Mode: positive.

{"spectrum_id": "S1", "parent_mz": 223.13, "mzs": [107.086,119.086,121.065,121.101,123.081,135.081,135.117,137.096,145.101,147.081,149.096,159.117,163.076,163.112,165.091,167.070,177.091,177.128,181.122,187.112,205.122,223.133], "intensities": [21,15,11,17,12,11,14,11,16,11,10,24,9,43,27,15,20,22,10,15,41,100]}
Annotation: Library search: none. No formula scored well. Fragments with one fitting formula: 165.091 C10H13O2+, 149.096 C10H13O+. Eluted at 335 s.

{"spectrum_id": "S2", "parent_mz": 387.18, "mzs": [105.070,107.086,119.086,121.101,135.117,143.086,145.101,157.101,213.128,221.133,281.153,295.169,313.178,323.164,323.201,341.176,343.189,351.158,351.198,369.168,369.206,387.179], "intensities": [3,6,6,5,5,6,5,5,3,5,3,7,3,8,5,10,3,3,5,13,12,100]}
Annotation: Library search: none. No formula scored well. Fragments with one fitting formula: 143.086 C11H11+, 135.117 C10H15+, 121.101 C9H13+, 119.086 C9H11+, 107.086 C8H11+, 105.070 C8H9+. Eluted at 433 s.

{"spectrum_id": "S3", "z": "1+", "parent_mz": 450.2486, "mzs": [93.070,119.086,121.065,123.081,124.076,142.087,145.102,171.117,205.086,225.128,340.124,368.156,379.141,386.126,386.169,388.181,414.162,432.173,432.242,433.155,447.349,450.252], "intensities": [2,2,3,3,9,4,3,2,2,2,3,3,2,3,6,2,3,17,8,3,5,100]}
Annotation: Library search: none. No formula scored well. Fragments with one fitting formula: 171.117 C13H15+, 142.087 C7H12NO2+, 124.076 C7H10NO+, 123.081 C8H11O+, 121.065 C8H9O+, 119.086 C9H11+, 93.070 C7H9+. Eluted at 246 s.

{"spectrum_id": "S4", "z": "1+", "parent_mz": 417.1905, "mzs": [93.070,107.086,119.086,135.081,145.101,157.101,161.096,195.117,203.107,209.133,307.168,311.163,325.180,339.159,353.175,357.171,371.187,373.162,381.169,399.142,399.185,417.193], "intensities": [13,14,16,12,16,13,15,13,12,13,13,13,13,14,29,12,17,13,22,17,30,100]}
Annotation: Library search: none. No formula scored well. Fragments with one fitting formula: 135.081 C9H11O+, 119.086 C9H11+, 107.086 C8H11+, 93.070 C7H9+. Eluted at 375 s.

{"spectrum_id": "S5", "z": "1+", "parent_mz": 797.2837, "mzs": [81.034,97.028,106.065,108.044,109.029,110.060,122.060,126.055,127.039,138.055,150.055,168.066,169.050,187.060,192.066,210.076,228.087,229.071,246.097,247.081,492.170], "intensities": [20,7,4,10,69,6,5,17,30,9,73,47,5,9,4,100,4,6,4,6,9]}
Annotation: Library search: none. No formula scored well. Fragments with one fitting formula: 168.066 C8H10NO3+, 138.055 C7H8NO2+, 127.039 C6H7O3+, 126.055 C6H8NO2+, 122.060 C7H8NO+, 110.060 C6H8NO+, 109.029 C6H5O2+, 108.044 C6H6NO+, 97.028 C5H5O2+, 81.034 C5H5O+. Eluted at 241 s.

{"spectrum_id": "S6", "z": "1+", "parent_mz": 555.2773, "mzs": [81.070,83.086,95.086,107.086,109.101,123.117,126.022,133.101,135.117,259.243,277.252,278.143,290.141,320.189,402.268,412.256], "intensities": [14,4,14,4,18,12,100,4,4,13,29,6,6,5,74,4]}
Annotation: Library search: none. No formula scored well. Fragments with one fitting formula: 123.117 C9H15+, 109.101 C8H13+, 95.086 C7H11+, 81.070 C6H9+. Eluted at 447 s.

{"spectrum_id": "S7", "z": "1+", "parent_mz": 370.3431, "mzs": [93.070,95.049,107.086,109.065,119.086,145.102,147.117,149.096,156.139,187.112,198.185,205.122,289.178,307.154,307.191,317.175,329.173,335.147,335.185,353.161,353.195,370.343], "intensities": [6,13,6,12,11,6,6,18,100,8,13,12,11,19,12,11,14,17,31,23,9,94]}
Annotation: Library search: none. No formula scored well. Fragments with one fitting formula: 156.139 C9H18NO+, 149.096 C10H13O+, 147.117 C11H15+, 119.086 C9H11+, 109.065 C7H9O+, 107.086 C8H11+, 95.049 C6H7O+, 93.070 C7H9+. Eluted at 444 s.

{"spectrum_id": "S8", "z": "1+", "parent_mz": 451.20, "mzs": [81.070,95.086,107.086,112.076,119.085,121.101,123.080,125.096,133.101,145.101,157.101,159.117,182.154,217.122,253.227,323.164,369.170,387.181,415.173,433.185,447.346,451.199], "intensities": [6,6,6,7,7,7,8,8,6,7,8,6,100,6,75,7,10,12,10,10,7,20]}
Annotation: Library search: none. No formula scored well. Fragments with one fitting formula: 159.117 C12H15+, 133.101 C10H13+, 125.096 C8H13O+, 123.080 C8H11O+, 121.101 C9H13+, 119.085 C9H11+, 112.076 C6H10NO+, 107.086 C8H11+, 95.086 C7H11+, 81.070 C6H9+. Eluted at 368 s.

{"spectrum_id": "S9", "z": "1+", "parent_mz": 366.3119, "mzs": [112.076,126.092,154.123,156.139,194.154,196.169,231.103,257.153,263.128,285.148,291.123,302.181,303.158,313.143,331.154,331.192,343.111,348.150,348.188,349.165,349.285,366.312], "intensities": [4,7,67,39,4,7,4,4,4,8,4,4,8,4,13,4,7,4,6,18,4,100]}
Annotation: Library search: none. No formula scored well. Fragments with one fitting formula: 156.139 C9H18NO+, 154.123 C9H16NO+, 126.092 C7H12NO+, 112.076 C6H10NO+. Eluted at 391 s.

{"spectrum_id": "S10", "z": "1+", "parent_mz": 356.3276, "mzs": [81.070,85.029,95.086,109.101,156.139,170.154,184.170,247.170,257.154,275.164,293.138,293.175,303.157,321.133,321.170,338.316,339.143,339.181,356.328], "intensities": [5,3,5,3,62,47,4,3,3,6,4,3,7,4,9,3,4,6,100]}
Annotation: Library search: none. No formula scored well. Fragments with one fitting formula: 170.154 C10H20NO+, 156.139 C9H18NO+, 95.086 C7H11+, 81.070 C6H9+. Eluted at 396 s.

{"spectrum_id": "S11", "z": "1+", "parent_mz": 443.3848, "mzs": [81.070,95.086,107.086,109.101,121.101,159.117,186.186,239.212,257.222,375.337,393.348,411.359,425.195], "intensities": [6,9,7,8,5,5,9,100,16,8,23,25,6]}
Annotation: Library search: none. No formula scored well. Fragments with one fitting formula: 109.101 C8H13+, 107.086 C8H11+, 95.086 C7H11+, 81.070 C6H9+. Eluted at 438 s.

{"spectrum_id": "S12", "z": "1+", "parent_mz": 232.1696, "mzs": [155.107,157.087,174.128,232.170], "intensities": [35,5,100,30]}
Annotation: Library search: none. No formula scored well. Fragments with one fitting formula: 174.128 C12H16N+. Eluted at 292 s.

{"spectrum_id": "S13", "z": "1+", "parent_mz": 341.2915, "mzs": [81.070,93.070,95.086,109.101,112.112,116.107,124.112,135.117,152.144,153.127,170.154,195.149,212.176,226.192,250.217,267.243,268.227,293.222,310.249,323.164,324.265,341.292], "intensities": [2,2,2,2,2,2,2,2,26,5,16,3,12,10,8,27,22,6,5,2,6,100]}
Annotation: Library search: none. No formula scored well. Fragments with one fitting formula: 170.154 C10H20NO+, 152.144 C10H18N+, 135.117 C10H15+, 124.112 C8H14N+, 116.107 C6H14NO+, 112.112 C7H14N+, 109.101 C8H13+, 95.086 C7H11+, 93.070 C7H9+, 81.070 C6H9+. Eluted at 435 s.

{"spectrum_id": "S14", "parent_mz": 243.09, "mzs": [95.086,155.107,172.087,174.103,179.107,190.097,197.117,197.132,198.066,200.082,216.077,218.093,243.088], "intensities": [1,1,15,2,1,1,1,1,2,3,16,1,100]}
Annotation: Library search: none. No formula scored well. Eluted at 315 s.

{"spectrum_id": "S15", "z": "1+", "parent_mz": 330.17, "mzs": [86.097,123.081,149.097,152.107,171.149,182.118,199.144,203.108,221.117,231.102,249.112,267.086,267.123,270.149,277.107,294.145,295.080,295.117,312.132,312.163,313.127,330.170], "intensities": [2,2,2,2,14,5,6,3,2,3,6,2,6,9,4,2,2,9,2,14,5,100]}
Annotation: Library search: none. No formula scored well. Fragments with one fitting formula: 171.149 C9H19N2O+, 152.107 C9H14NO+, 149.097 C10H13O+, 123.081 C8H11O+, 86.097 C5H12N+. Eluted at 234 s.

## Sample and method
Source given for the study: environmental samples
Instrument: Q Exactive
Method: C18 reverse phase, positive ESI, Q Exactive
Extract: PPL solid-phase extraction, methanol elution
Material: seawater dissolved organic matter
Dataset: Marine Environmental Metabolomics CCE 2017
